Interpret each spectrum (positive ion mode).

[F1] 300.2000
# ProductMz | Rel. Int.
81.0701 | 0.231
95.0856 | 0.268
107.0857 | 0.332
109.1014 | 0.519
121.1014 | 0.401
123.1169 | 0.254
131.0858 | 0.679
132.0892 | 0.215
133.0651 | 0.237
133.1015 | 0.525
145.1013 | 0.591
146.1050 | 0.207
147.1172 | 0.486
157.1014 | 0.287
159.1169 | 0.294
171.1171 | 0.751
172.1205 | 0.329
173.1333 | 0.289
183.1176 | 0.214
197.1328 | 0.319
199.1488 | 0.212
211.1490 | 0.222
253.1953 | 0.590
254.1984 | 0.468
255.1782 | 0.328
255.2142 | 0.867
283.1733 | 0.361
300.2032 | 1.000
Losses from the precursor: NH3 to 283.1733, CH3NO to 255.1782. Low-mass fragments fit 123.1169 C9H15+, 121.1014 C9H13+, 109.1014 C8H13+, 107.0857 C8H11+, 95.0856 C7H11+, 81.0701 C6H9+. Elutes at 3.8 min.

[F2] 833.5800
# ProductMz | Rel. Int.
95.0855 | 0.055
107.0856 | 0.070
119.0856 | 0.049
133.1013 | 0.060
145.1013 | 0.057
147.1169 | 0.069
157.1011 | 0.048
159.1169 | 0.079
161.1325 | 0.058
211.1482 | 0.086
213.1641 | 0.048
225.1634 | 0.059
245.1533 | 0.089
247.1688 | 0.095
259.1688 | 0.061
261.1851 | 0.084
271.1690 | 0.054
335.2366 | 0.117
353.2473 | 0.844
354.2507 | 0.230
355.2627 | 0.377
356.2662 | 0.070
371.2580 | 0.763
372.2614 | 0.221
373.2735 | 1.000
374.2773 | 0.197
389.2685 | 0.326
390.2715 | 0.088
Low-mass fragments fit 161.1325 C12H17+, 159.1169 C12H15+, 147.1169 C11H15+, 145.1013 C11H13+, 133.1013 C10H13+, 107.0856 C8H11+, 95.0855 C7H11+. Elutes at 3.8 min.

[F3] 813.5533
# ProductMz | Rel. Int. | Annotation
107.0855 | 0.064 | C8H11+
119.0858 | 0.060 | C9H11+
147.1169 | 0.067 | C11H15+
159.1169 | 0.056 | C12H15+
199.1486 | 0.077 | C15H19+
209.1326 | 0.232 | C16H17+
213.1639 | 0.118 | C16H21+
227.1429 | 0.137 | C16H19O+
229.1586 | 0.164 | C16H21O+
311.1994 | 0.057 | C21H27O2+
323.2363 | 0.489 | C23H31O+
324.2395 | 0.136 | 
333.2210 | 0.156 | C24H29O+
341.2476 | 0.164 | C23H33O2+
351.2318 | 0.679 | C24H31O2+
352.2352 | 0.185 | 
353.2468 | 0.122 | C24H33O2+
355.2631 | 0.163 | C24H35O2+
369.2425 | 1.000 | C24H33O3+
370.2460 | 0.255 | 
371.2567 | 0.132 | C24H35O3+
373.2737 | 0.286 | C24H37O3+
374.2772 | 0.055 | 
387.2530 | 0.961 | C24H35O4+
388.2563 | 0.258 | 
389.2665 | 0.083 | C24H37O4+
405.2639 | 0.305 | C24H37O5+
406.2669 | 0.067 | 
Ion formula probably C48H77O10+. (p = 0.53). Elutes at 3.9 min.

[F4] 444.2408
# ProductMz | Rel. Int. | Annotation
81.0701 | 0.140 | C6H9+
86.0965 | 0.171 | C5H12N+
93.0699 | 0.136 | C7H9+
95.0855 | 0.200 | C7H11+
107.0854 | 0.130 | C8H11+
109.1013 | 0.436 | C8H13+
119.0872 | 0.102 | 
121.1014 | 0.603 | C9H13+
123.1184 | 0.114 | 
126.0221 | 0.812 | C2H8NO3S+
133.1030 | 0.110 | 
135.1170 | 0.222 | C10H15+
139.1119 | 0.103 | C9H15O+
147.1173 | 0.111 | C11H15+
149.1325 | 0.275 | C11H17+
159.1170 | 0.143 | C12H15+
161.1325 | 0.142 | C12H17+
175.1482 | 0.118 | C13H19+
191.1460 | 0.162 | C10H23OS+
250.1116 | 0.122 | C10H20NO4S+
255.2148 | 0.104 | C16H31S+
264.1258 | 0.311 | C11H22NO4S+
273.2207 | 0.214 | C19H29O+
301.2161 | 0.230 | C20H29O2+
316.1573 | 0.277 | C15H26NO4S+
398.2362 | 1.000 | C21H36NO4S+ (loss of CH2O2)
399.2390 | 0.305 | 
426.2310 | 0.199 | C22H36NO5S+ (loss of H2O)
Ion C22H38NO6S+, likely [M+H]+ of C22H37NO6S; structure open. Likely class: Prenol lipids. (p = 0.86). Elutes at 3.9 min.

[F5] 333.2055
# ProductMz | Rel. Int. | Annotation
58.0656 | 0.322 | 
81.0700 | 0.101 | C6H9+
91.0542 | 1.000 | C7H7+
93.0699 | 0.082 | C7H9+
95.0855 | 0.128 | C7H11+
107.0856 | 0.131 | C8H11+
109.1013 | 0.114 | C8H13+
119.0857 | 0.079 | C9H11+
121.1012 | 0.116 | C9H13+
133.1013 | 0.126 | C10H13+
137.0599 | 0.085 | C8H9O2+
145.1014 | 0.081 | C11H13+
147.0806 | 0.102 | C10H11O+
147.1170 | 0.115 | C11H15+
149.0963 | 0.084 | C10H13O+
149.1327 | 0.074 | C11H17+
159.1170 | 0.088 | C12H15+
241.1951 | 0.169 | C18H25+ (loss of C2H4O4)
242.2118 | 0.508 | 
251.1791 | 0.119 | C19H23+ (loss of CH6O4)
269.1895 | 0.415 | C19H25O+ (loss of CH2O2 + H2O)
270.1932 | 0.097 | 
271.2046 | 0.080 | C19H27O+ (loss of CH2O3)
287.1998 | 0.313 | C19H27O2+ (loss of CH2O2)
297.1849 | 0.084 | C20H25O2+ (loss of 2 H2O)
315.1950 | 0.279 | C20H27O3+ (loss of H2O)
316.1980 | 0.078 | 
333.2054 | 0.393 | C20H29O4+ (precursor)
Ion C20H29O4+, likely [M+H]+ of C20H28O4; structure open. (p = 0.84). Elutes at 3.9 min.

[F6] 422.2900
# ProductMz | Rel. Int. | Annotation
81.0699 | 0.082 | C6H9+
93.0700 | 0.073 | C7H9+
95.0856 | 0.097 | C7H11+
107.0857 | 0.098 | C8H11+
119.0857 | 0.104 | C9H11+
123.0818 | 0.068 | 
145.1012 | 0.087 | C11H13+
147.1171 | 0.070 | C11H15+
159.1171 | 0.083 | C12H15+
199.1485 | 0.098 | C15H19+
209.1329 | 0.209 | C16H17+
213.1642 | 0.107 | C16H21+
227.1429 | 0.166 | C16H19O+
229.1588 | 0.144 | C16H21O+
307.2052 | 0.066 | C22H27O+
323.2363 | 0.416 | C23H31O+ (loss of CH9NO4)
324.2400 | 0.087 | 
333.2209 | 0.230 | C24H29O+ (loss of H11NO4)
341.2474 | 0.138 | C23H33O2+ (loss of CH7NO3)
351.2318 | 0.716 | C24H31O2+ (loss of H9NO3)
352.2355 | 0.197 | 
353.2469 | 0.116 | 
369.2425 | 0.910 | C24H33O3+ (loss of 2 H2O + NH3)
370.2460 | 0.271 | 
371.2571 | 0.148 | 
387.2532 | 1.000 | C24H35O4+ (loss of H2O + NH3)
388.2564 | 0.260 | 
405.2649 | 0.173 | C24H37O5+ (loss of NH3)
Tentatively 3a-7,12-diketo-cholanic-acid, CC(CCC(=O)O)C1CCC2C3C(=O)CC4CC(O)CCC4(C)C3CC(=O)C12C or a related isomer (C24H36O5, [M+NH4]+). Likely class: Steroids and steroid derivatives. (p = 0.66). Elutes at 3.9 min.
Structure candidates for C24H36O5 [M+NH4]+, most likely first: 3a-7,12-diketo-cholanic-acid, CC(CCC(=O)O)C1CCC2C3C(=O)CC4CC(O)CCC4(C)C3CC(=O)C12C 34%; 3alpha-Hydroxy-1,7-dioxo-5beta-cholan-24-oic Acid, CC(CCC(=O)O)C1CCC2C3C(=O)CC4CC(O)CC(=O)C4(C)C3CCC12C 5%; CC(CCC(=O)O)C1CCC2C3CC(=O)C4CC(=O)CCC4(C)C3CC(O)C12C 3%; none of these 58%

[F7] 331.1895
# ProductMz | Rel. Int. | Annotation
81.0700 | 0.272 | C6H9+
93.0699 | 0.208 | C7H9+
95.0855 | 0.386 | C7H11+
107.0856 | 0.289 | C8H11+
109.1013 | 0.574 | C8H13+
121.1014 | 0.243 | C9H13+
133.1013 | 0.262 | C10H13+
145.1013 | 0.205 | C11H13+
147.0806 | 0.414 | C10H11O+
147.1170 | 0.417 | C11H15+
157.1012 | 0.323 | C12H13+
159.1167 | 0.229 | C12H15+
163.0753 | 0.225 | C10H11O2+
187.1119 | 0.209 | C13H15O+
193.1227 | 0.294 | C12H17O2+
203.1069 | 0.370 | C13H15O2+
211.1484 | 0.231 | C16H19+
228.0477 | 0.341 | 
239.1793 | 0.407 | C18H23+ (loss of C2H4O4)
241.1951 | 0.232 | C18H25+ (loss of C2H2O4)
251.1790 | 0.270 | C19H23+ (loss of CH4O4)
267.1739 | 0.347 | C19H23O+ (loss of CH2O2 + H2O)
269.1895 | 1.000 | C19H25O+ (loss of CH2O3)
285.1842 | 0.909 | C19H25O2+ (loss of CH2O2)
286.1870 | 0.258 | 
287.1999 | 0.506 | C19H27O2+ (loss of CO2)
315.1949 | 0.657 | 
331.1901 | 0.727 | C20H27O4+ (precursor)
Ion C20H27O4+, likely [M+H]+ of C20H26O4; structure open. (p = 0.83). Elutes at 3.9 min.
Structure candidates for C20H26O4 [M+H]+, most likely first: CC(C(=O)O)c1ccc2c(c1)CCC1C(C)(C(=O)O)CCCC21C 10%; 15-Hydroxy-7-oxodehydroabietic acid, CC(C)(O)c1ccc2c(c1)C(=O)CC1C(C)(C(=O)O)CCCC21C 6%; none of these 84%

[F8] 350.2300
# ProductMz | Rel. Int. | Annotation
81.0701 | 0.045 | C6H9+
95.0856 | 0.087 | C7H11+
107.0857 | 0.036 | 
109.1013 | 0.259 | C8H13+
119.0857 | 0.041 | C9H11+
121.1012 | 0.047 | C9H13+
133.1030 | 0.036 | 
145.1013 | 0.065 | C11H13+
147.0807 | 0.064 | C10H11O+
147.1172 | 0.033 | 
149.0965 | 0.035 | 
159.1167 | 0.041 | C12H15+
171.1193 | 0.035 | 
173.0962 | 0.091 | C12H13O+
187.1120 | 0.189 | C13H15O+
195.1174 | 0.043 | 
199.1151 | 0.040 | 
201.1279 | 0.076 | C14H17O+
209.1329 | 0.053 | 
213.1279 | 0.057 | 
251.1791 | 0.114 | C19H23+ (loss of CH9NO4)
257.1892 | 0.034 | 
269.1896 | 1.000 | C19H25O+ (loss of CH7NO3)
270.1929 | 0.213 | 
287.2000 | 0.121 | C19H27O2+ (loss of CH5NO2)
305.2153 | 0.037 | 
315.1945 | 0.082 | C20H27O3+ (loss of H2O + NH3)
333.2153 | 0.043 | 
Ion C20H32NO4+, likely [M+NH4]+ of C20H28O4; structure open. This scan alone may not settle the call. (p = 0.81). Elutes at 3.9 min.
Structure candidates for C20H28O4 [M+NH4]+, most likely first: CC(C)(O)c1ccc2c(c1)C(O)CC1C(C)(C(=O)O)CCCC21C 4%; C=C1C(O)CCC2(CO)CCC34C(=O)OC(CC3C)C3CC1C2C34 3%; 7beta,12alpha-Dihydroxykaurenolide, C=C1CC23CC1C(O)CC2C1(C)CCCC2(C)C(=O)OC(C21)C3O 3%; none of these 90%

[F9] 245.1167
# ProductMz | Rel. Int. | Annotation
81.0700 | 0.011 | 
86.0965 | 0.016 | 
91.0542 | 0.038 | 
93.0699 | 0.073 | C7H9+
95.0491 | 0.012 | 
103.0543 | 0.027 | 
105.0699 | 0.012 | 
107.0492 | 0.451 | C7H7O+
108.0522 | 0.038 | 
119.0491 | 0.015 | 
121.0649 | 0.813 | C8H9O+
122.0682 | 0.080 | 
123.0804 | 0.040 | 
133.0649 | 0.015 | 
136.0523 | 0.019 | 
137.0601 | 0.048 | C8H9O2+
139.0755 | 0.120 | C8H11O2+
140.0791 | 0.011 | 
145.1015 | 0.011 | 
151.0754 | 1.000 | C9H11O2+ (loss of C6H6O)
152.0788 | 0.103 | 
206.1142 | 0.012 | 
215.1196 | 0.017 | 
224.1246 | 0.029 | 
245.1171 | 0.339 | C15H17O3+ (precursor)
[M+H]+ of C15H16O3; probably Batatasin IV, COc1cc(O)cc(CCc2ccccc2O)c1 or a near isomer. Likely class: Stilbenes. (p = 0.85). Elutes at 3.9 min.
Structure candidates for C15H16O3 [M+H]+, most likely first: Batatasin IV, COc1cc(O)cc(CCc2ccccc2O)c1 42%; COc1cc(O)cc(CCc2ccc(O)cc2)c1 23%; batatasin III, COc1cc(O)cc(CCc2cccc(O)c2)c1 9%; none of these 26%

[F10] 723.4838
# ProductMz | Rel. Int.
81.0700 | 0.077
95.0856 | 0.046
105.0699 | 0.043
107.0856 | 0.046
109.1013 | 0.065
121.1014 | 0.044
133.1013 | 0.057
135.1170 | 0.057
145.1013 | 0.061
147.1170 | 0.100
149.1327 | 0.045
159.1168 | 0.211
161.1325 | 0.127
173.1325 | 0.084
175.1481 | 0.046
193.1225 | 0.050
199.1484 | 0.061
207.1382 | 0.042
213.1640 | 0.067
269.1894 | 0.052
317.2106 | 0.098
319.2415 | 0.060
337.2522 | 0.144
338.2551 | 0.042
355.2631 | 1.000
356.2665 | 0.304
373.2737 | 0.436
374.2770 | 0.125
Low-mass fragments fit 173.1325 C13H17+, 161.1325 C12H17+, 159.1168 C12H15+, 147.1170 C11H15+, 145.1013 C11H13+, 135.1170 C10H15+, 133.1013 C10H13+, 109.1013 C8H13+, 81.0700 C6H9+. Elutes at 3.9 min.

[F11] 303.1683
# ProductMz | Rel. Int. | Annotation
109.1012 | 0.015 | 
120.0807 | 0.015 | 
124.0759 | 0.108 | C7H10NO+
134.0964 | 0.020 | 
137.0600 | 0.030 | 
138.0916 | 0.024 | 
148.0759 | 0.120 | C9H10NO+
166.0863 | 0.156 | C9H12NO2+
167.0899 | 0.019 | 
174.0913 | 0.022 | 
180.1020 | 0.255 | C10H14NO2+
181.1055 | 0.028 | 
202.1232 | 0.020 | 
214.1092 | 0.016 | 
215.1179 | 0.020 | 
226.1227 | 0.023 | 
228.1254 | 0.027 | 
230.1409 | 0.052 | 
231.1478 | 0.023 | 
243.1490 | 0.913 | C15H19N2O+ (loss of C2H4O2)
244.1524 | 0.182 | 
256.2139 | 0.016 | 
267.1489 | 0.028 | 
274.1302 | 0.015 | 
285.1587 | 0.047 | C17H21N2O2+ (loss of H2O)
287.1382 | 0.026 | 
288.1444 | 0.018 | 
303.1693 | 1.000 | C17H23N2O3+ (precursor)
Tentatively CCC1=C(C)C(=O)NC1=Cc1[nH]c(C)c(CCC(=O)O)c1C or a related isomer (C17H22N2O3, [M+H]+). Likely class: Tetrapyrroles and derivatives. (p = 0.52). Elutes at 4.0 min.
Structure candidates for C17H22N2O3 [M+H]+, most likely first: CCC1=C(C)C(=O)NC1=Cc1[nH]c(C)c(CCC(=O)O)c1C 29%; CCC1=C(CC)C(=Cc2[nH]cc(CCC(=O)O)c2C)NC1=O 5%; CCC1=C(C)C(=O)NC1=Cc1cc(C)c(CCCC(=O)O)[nH]1 4%; none of these 62%

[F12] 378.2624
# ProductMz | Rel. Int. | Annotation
59.0497 | 0.033 | 
81.0699 | 0.034 | 
95.0855 | 0.035 | 
107.0855 | 0.029 | 
109.1012 | 0.023 | 
121.1015 | 0.021 | 
126.0221 | 0.096 | 
131.0858 | 0.021 | 
133.1013 | 0.022 | 
139.0502 | 0.029 | 
145.1015 | 0.029 | 
155.0857 | 0.026 | 
157.1012 | 0.047 | C12H13+
169.1006 | 0.024 | 
171.1169 | 0.024 | 
195.1171 | 0.049 | C15H15+
211.1484 | 0.089 | 
212.1517 | 0.022 | 
251.1792 | 0.172 | C19H23+
252.1832 | 0.045 | 
269.1896 | 0.296 | C19H25O+
270.1930 | 0.080 | 
297.1842 | 1.000 | C20H25O2+ (loss of C2H11NO2)
298.1875 | 0.262 | 
299.1910 | 0.029 | 
315.1950 | 0.727 | C20H27O3+ (loss of C2H9NO)
316.1983 | 0.197 | 
360.2535 | 0.049 | C22H34NO3+ (loss of H2O)
Ion C22H36NO4+, likely [M+NH4]+ of C22H32O4; structure open. Likely class: Prenol lipids. (p = 0.88). Elutes at 4.0 min.

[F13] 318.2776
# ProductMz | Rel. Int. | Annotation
58.0656 | 0.186 | C3H8N+
81.0700 | 0.039 | C6H9+
91.0542 | 0.560 | C7H7+
92.0576 | 0.043 | 
95.0855 | 0.033 | C7H11+
107.0856 | 0.031 | C8H11+
109.1014 | 0.043 | C8H13+
121.1013 | 0.031 | C9H13+
123.1168 | 0.038 | C9H15+
131.0858 | 0.028 | C10H11+
133.1014 | 0.044 | C10H13+
145.1013 | 0.023 | C11H13+
147.1169 | 0.031 | C11H15+
159.1168 | 0.029 | C12H15+
173.1325 | 0.025 | C13H17+
211.1483 | 0.031 | 
226.2165 | 0.260 | C14H28NO+ (loss of C7H8)
227.2197 | 0.051 | 
228.2324 | 0.035 | C14H30NO+ (loss of C7H6)
253.1951 | 0.031 | 
254.1983 | 0.028 | 
255.2104 | 0.033 | C19H27+ (loss of C2H9NO)
271.2047 | 0.024 | 
273.2207 | 0.045 | C19H29O+ (loss of C2H7N)
299.1983 | 0.024 | 
300.2022 | 0.033 | 
301.2148 | 0.035 | 
318.2786 | 1.000 | C21H36NO+ (precursor)
Ion C21H36NO+, likely [M]+ of C21H36NO; structure open. Likely class: Benzene and substituted derivatives. (p = 0.85). Elutes at 4.0 min.
Structure candidates for C21H36NO [M]+, most likely first: CC(=O)CCCCCCCCCC[N+](C)(C)Cc1ccccc1 (in silico) 23%; none of these 77%

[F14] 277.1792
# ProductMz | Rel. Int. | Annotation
81.0700 | 0.062 | C6H9+
91.0542 | 0.047 | C7H7+
95.0855 | 0.080 | C7H11+
97.0648 | 0.128 | C6H9O+
105.0699 | 0.057 | C8H9+
109.0649 | 0.302 | C7H9O+
109.1013 | 0.048 | C8H13+
111.0805 | 0.081 | C7H11O+
121.0649 | 0.061 | C8H9O+
121.1013 | 0.375 | C9H13+
122.1046 | 0.040 | 
123.0805 | 0.582 | C8H11O+
124.0839 | 0.053 | 
131.0857 | 0.059 | C10H11+
139.1119 | 0.136 | C9H15O+
147.1169 | 0.040 | C11H15+
149.0961 | 0.075 | C10H13O+
157.1012 | 0.054 | C12H13+
165.0910 | 0.095 | C10H13O2+
167.1067 | 0.078 | C10H15O2+
173.1326 | 0.110 | C13H17+
213.1639 | 0.252 | C16H21+ (loss of CH2O2 + H2O)
214.1671 | 0.050 | 
231.1742 | 0.640 | C16H23O+ (loss of CH2O2)
232.1775 | 0.138 | 
233.1324 | 0.042 | 
259.1686 | 0.041 | C17H23O2+ (loss of H2O)
277.1792 | 1.000 | C17H25O3+ (precursor)
Tentatively 13-Keto-8(14)-Podocarpen-18-oic acid, CC1(C(=O)O)CCCC2(C)C3CCC(=O)C=C3CCC12 (C17H24O3, [M+H]+). (p = 0.61). Elutes at 4.0 min.
Structure candidates for C17H24O3 [M+H]+, most likely first: 13-Keto-8(14)-Podocarpen-18-oic acid, CC1(C(=O)O)CCCC2(C)C3CCC(=O)C=C3CCC12 61%; none of these 39%

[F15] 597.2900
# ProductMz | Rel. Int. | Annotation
81.0700 | 0.050 | C6H9+
121.1014 | 0.054 | C9H13+
126.0221 | 0.521 | C2H8NO3S+
133.1014 | 0.055 | C10H13+
135.1172 | 0.054 | C10H15+
137.0600 | 0.060 | C8H9O2+
147.1171 | 0.059 | C11H15+
149.1328 | 0.061 | C11H17+
159.1191 | 0.052 | 
161.1328 | 0.086 | C12H17+
175.1481 | 0.093 | C13H19+
189.1644 | 0.048 | C14H21+
201.1641 | 0.133 | C15H21+
208.0640 | 0.172 | C7H14NO4S+
209.1332 | 0.056 | 
215.1796 | 0.115 | C16H23+
227.1430 | 0.051 | C16H19O+
319.2426 | 0.056 | 
321.2571 | 0.072 | 
337.2521 | 0.104 | 
338.2619 | 0.062 | 
339.2678 | 0.132 | C24H35O+
462.2671 | 0.124 | C22H40NO9+
463.2701 | 0.110 | C23H43O7S+
464.2831 | 1.000 | C22H42NO9+
465.2862 | 0.336 | 
466.2827 | 0.068 | 
482.2942 | 0.076 | C23H48NO5S2+
[M+NH4]+ of C26H45NO9S2; probably Taurochenodeoxycholic acid 3-sulfate, CC(CCC(=O)NCCS(=O)(=O)O)C1CCC2C3C(O)CC4CC(OS(=O)(=O)O)CCC4(C)C3CCC12C or a near isomer. Likely class: Steroids and steroid derivatives. (p = 0.89). Elutes at 4.0 min.
Structure candidates for C26H45NO9S2 [M+NH4]+, most likely first: Taurochenodeoxycholic acid 3-sulfate, CC(CCC(=O)NCCS(=O)(=O)O)C1CCC2C3C(O)CC4CC(OS(=O)(=O)O)CCC4(C)C3CCC12C 38%; Taurochenodeoxycholic acid 7-sulfate, CC(CCC(=O)NCCS(=O)(=O)O)C1CCC2C3C(OS(=O)(=O)O)CC4CC(O)CCC4(C)C3CCC12C 12%; taurodeoxycholic acid 3-sulfate, CC(CCC(=O)NCCS(=O)(=O)O)C1CCC2C3CCC4CC(OS(=O)(=O)O)CCC4(C)C3CC(O)C12C 9%; none of these 41%

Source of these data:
Sample origin: Mus musculus
Instrument: Q Exactive
Preparation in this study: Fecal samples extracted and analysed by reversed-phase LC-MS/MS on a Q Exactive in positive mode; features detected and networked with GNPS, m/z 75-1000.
Medium: high-fat diet
Method: RPLC positive mode Q Exactive
Genotype: Ldlr knockout
Material: feces
Health: healthy
Treatment: air (control)
Time: age 13 weeks
Title: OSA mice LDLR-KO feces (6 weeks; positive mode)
